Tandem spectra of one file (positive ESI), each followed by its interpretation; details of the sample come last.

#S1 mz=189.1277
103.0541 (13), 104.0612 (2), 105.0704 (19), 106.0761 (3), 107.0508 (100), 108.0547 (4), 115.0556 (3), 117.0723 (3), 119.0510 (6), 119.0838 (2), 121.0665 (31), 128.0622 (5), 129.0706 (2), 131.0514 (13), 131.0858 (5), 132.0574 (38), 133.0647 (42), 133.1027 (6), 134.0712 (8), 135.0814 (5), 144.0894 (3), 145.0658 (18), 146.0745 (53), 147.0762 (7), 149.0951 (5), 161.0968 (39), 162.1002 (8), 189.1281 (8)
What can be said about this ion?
Neutral losses: C2H4 to 161.0968, C4H8 to 133.0647, C5H8 to 121.0665. Best ion formula, uncertain: C13H17O+. The call may need more than this one scan. Some main peaks are unassigned, so the spectrum may be mixed. Elutes at 5.2 min.

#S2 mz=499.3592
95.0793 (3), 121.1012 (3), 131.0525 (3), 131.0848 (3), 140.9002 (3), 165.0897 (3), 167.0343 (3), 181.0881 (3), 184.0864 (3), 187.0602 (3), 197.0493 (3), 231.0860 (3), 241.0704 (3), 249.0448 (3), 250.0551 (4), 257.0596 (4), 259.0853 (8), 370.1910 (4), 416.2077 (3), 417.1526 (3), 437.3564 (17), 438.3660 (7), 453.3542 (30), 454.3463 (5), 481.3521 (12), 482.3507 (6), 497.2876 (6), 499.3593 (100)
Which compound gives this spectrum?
Neutral losses: H2O to 481.3521, CH2O2 to 453.3542. Best ion formula, uncertain: C26H52NaO7+. A better scan would help confirm this. Elutes at 5.3 min.

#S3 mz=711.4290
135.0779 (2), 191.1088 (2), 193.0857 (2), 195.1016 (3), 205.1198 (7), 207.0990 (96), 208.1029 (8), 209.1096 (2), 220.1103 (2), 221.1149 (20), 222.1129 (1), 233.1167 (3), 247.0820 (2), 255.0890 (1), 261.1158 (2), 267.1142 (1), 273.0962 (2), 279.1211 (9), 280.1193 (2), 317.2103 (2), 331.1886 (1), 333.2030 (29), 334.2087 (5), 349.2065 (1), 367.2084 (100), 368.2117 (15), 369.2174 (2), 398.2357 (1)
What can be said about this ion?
Best ion formula, uncertain: C36H64NaO12+. (p = 0.63). Elutes at 5.3 min.

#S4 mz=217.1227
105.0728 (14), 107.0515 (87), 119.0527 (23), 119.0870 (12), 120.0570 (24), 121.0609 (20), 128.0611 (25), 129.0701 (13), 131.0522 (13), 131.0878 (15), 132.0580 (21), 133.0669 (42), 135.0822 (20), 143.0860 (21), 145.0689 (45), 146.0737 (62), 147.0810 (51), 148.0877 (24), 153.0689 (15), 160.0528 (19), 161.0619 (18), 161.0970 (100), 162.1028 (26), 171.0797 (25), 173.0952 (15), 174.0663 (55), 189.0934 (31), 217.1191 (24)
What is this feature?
Neutral losses: C2H4 to 189.0934, C4H8 to 161.0619. Composition C14H17O2+; not identified further. A better scan would help confirm this. Elutes at 5.3 min.

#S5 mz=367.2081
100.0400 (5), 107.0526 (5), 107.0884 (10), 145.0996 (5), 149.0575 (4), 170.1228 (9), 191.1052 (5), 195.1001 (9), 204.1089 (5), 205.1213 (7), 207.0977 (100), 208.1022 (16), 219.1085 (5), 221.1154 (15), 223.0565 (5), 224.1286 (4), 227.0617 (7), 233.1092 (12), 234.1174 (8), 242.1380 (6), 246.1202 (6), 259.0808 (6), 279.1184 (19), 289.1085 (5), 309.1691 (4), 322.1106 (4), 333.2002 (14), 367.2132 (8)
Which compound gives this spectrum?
Composition C18H32NaO6+; not identified further. A better scan would help confirm this. Elutes at 5.3 min.

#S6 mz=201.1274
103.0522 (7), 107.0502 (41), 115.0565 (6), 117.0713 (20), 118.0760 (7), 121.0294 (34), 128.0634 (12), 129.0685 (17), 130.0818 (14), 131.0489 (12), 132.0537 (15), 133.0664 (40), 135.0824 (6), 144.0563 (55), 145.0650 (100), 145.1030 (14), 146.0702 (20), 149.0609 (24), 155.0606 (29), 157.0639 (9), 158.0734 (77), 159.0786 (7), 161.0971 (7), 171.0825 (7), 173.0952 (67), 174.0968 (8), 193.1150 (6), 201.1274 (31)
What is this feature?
Neutral losses: C4H8 to 145.0650, C5H8 to 133.0664. Small ions: 107.0502 C7H7O+. Formula: undetermined. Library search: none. Elutes at 5.3 min.

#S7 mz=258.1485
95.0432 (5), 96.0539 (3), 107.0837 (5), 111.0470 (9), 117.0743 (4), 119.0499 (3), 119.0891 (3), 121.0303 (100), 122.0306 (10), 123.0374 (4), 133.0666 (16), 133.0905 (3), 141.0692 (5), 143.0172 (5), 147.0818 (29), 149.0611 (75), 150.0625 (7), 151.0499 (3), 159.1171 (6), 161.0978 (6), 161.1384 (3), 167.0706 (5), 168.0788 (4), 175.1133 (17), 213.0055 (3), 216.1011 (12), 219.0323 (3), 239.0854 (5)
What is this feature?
Best ion formula, uncertain: C16H20NO2+. This ion alone may not settle the call. Elutes at 5.4 min.

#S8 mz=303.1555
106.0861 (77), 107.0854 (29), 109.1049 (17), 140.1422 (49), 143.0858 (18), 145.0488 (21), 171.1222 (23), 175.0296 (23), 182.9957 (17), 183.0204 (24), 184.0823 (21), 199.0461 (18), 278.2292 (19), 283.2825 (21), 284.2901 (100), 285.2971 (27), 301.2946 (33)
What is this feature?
Best ion formula, uncertain: C16H24NaO4+. A better scan would help confirm this. Elutes at 5.5 min.

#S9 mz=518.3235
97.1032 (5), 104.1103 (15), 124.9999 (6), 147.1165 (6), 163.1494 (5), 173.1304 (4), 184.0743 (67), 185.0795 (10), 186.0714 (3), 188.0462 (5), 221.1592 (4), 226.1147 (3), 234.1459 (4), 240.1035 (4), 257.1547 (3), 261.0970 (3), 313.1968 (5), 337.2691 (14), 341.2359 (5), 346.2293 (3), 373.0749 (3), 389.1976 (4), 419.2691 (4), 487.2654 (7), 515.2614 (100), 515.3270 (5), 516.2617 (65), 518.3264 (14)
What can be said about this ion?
Best ion formula, uncertain: C26H49NO7P+. Some main peaks are unassigned, so the spectrum may be mixed. Elutes at 5.6 min.

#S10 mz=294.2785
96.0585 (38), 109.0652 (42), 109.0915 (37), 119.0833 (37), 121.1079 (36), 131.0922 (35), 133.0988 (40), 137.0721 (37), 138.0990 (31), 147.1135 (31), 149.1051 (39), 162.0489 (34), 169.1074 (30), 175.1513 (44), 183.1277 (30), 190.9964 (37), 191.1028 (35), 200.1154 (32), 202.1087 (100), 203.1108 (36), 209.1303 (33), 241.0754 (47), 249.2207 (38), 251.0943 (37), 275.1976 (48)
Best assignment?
Best ion formula, uncertain: C19H36NO+. A better scan would help confirm this. Elutes at 5.7 min.

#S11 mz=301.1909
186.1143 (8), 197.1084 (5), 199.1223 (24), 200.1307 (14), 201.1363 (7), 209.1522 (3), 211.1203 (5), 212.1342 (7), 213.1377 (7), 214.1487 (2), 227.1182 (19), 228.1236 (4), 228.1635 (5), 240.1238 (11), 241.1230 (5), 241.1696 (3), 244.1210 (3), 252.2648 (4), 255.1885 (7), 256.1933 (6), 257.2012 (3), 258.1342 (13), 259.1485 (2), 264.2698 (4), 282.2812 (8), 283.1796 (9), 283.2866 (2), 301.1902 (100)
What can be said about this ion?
Neutral losses: CO2 to 257.2012. Formula: undetermined. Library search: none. Elutes at 5.7 min.

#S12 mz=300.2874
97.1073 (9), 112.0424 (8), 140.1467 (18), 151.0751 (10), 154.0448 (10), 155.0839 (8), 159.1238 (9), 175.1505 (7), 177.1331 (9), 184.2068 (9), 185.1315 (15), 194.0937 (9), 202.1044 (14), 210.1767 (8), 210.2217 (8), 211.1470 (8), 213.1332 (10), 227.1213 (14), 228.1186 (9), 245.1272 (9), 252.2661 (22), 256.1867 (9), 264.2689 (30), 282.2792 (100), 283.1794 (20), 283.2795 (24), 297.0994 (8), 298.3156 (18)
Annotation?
Neutral losses: H2O to 282.2792. Best ion formula, uncertain: C18H38NO2+. A better scan would help confirm this. Elutes at 5.7 min.

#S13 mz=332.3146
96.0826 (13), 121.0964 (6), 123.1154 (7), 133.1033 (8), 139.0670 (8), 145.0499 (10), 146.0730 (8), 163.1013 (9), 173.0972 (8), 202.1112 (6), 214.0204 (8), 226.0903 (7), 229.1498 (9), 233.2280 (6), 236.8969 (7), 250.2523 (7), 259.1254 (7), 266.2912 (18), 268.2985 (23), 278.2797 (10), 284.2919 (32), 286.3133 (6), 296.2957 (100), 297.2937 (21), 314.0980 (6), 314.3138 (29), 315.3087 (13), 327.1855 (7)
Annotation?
Neutral losses: 2 H2O to 296.2957. Composition C19H42NO3+; not identified further. A better scan would help confirm this. Elutes at 5.8 min.

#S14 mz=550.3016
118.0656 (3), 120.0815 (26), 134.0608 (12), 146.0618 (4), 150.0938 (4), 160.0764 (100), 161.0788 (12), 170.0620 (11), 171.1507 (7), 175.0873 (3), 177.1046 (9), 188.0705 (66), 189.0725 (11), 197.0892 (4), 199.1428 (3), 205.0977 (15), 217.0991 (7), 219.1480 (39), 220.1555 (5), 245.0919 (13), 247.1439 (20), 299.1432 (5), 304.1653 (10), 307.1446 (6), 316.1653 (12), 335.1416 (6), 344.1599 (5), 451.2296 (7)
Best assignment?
C30H40N5O5+; most likely C30H39N5O5 as [M+H]+. No structure assigned. (p = 0.81). Elutes at 5.8 min.

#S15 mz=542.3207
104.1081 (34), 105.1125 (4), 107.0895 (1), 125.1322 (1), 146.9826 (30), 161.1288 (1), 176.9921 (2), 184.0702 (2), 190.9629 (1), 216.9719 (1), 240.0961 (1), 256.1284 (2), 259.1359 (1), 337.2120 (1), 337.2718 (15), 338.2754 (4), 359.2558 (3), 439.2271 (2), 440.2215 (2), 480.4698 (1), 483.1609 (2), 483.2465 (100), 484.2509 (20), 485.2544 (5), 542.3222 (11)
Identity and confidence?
Composition C26H50NNaO7P+; not identified further. Elutes at 5.8 min.

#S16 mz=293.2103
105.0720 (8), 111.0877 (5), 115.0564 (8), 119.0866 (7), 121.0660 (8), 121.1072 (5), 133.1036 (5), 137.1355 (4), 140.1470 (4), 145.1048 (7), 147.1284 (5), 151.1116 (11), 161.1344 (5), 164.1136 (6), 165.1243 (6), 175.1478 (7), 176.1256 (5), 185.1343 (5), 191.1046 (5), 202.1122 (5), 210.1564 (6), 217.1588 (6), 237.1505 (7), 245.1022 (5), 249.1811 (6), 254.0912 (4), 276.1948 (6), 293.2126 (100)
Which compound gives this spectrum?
Best ion formula, uncertain: C18H29O3+. Elutes at 5.9 min.

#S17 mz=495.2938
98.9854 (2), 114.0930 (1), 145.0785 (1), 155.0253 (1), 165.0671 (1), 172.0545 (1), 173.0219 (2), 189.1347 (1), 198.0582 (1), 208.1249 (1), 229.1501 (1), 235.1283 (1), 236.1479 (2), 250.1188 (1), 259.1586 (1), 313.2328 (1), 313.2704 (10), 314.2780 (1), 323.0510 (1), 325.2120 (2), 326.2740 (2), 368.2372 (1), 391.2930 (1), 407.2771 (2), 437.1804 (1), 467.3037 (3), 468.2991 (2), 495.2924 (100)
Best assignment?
Best ion formula, uncertain: C26H40N4NaO4+. This ion alone may not settle the call. Elutes at 5.9 min.

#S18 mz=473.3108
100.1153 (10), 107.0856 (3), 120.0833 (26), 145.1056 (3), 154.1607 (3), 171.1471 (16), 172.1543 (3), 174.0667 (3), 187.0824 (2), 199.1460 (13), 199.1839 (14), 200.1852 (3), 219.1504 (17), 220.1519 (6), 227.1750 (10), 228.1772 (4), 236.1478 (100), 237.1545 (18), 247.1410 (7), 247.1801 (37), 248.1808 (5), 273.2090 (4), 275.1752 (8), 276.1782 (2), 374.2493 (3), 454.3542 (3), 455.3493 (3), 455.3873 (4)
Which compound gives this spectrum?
Best ion formula, uncertain: C26H41N4O4+. A better scan would help confirm this. (p = 0.78). Elutes at 5.9 min.

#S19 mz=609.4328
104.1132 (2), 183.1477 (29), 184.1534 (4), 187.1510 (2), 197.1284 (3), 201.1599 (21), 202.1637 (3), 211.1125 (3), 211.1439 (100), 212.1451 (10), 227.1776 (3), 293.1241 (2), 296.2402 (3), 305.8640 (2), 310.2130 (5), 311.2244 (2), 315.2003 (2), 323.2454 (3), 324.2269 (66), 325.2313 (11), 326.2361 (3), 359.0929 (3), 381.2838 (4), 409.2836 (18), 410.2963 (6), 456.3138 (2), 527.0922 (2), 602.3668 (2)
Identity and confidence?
C31H57N6O6+; most likely C31H56N6O6 as [M+H]+. No structure assigned. (p = 0.81). Elutes at 5.9 min.
Candidates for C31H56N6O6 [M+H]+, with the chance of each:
CCC(C)C(NC(=O)C1CCCN1)C(=O)NC(CC(C)C)C(=O)NC(C)(C)C(=O)N1CCCC1C(=O)NC(CO)C(C)C (12%)
something else (88%)

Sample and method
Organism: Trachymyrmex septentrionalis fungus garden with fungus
Mass spectrometer: maXis
Method: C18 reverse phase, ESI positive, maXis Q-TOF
Material: fungus garden
Strain: JKS1884
Extract: dichloromethane-methanol 2:1
Dataset: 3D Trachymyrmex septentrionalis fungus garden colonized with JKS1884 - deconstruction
